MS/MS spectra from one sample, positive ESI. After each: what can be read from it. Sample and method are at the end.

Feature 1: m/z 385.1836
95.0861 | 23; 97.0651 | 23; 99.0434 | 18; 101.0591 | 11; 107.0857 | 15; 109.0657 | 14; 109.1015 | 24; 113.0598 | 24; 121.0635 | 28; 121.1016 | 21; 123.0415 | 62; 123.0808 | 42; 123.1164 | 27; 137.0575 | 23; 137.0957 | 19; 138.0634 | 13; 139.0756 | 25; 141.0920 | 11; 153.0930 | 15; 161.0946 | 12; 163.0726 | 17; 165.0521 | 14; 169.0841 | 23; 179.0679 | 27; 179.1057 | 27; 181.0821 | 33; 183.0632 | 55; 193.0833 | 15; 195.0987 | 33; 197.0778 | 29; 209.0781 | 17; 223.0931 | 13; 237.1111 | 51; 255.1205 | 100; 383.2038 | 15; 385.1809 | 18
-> Low-mass fragments fit 109.1015 C8H13+, 107.0857 C8H11+, 95.0861 C7H11+. Formula candidates: C17H30NaO8+ (100% of fragment height). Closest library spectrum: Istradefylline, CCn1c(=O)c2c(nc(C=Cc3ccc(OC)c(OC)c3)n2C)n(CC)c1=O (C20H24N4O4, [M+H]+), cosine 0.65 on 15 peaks; too weak to name it. RT = 9.1 min

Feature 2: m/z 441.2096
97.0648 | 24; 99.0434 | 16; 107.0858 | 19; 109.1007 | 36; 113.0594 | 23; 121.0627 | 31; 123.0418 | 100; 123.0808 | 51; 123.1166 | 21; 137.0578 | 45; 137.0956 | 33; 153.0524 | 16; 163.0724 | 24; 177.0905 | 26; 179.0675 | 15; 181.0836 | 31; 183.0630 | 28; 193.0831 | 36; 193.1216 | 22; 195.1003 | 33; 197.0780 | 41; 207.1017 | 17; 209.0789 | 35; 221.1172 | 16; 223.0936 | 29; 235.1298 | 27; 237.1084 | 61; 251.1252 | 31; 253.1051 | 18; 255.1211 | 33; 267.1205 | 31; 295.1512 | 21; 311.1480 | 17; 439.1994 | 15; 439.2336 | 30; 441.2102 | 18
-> Low-mass fragments fit 107.0858 C8H11+. Formula candidates: C20H34NaO9+ (95% of fragment height). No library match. RT = 9.1 min

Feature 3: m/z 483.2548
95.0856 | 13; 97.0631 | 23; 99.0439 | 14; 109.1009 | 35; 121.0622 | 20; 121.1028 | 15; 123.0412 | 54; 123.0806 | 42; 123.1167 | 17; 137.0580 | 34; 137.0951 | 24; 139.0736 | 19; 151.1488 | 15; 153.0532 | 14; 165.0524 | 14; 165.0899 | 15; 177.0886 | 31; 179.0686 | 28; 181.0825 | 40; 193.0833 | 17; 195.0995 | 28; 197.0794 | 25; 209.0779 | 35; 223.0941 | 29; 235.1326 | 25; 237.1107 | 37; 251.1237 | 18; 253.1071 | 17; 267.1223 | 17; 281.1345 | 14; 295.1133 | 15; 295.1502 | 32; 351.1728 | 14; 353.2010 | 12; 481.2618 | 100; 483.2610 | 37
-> Low-mass fragments fit 151.1488 C11H19+. No formula scored well. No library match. RT = 9.2 min

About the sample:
Source: Homo sapiens
Acquired on: maXis
Extract: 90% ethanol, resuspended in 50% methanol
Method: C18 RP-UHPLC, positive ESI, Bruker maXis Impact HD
Run type: standard
Dataset: feeding study
MassIVE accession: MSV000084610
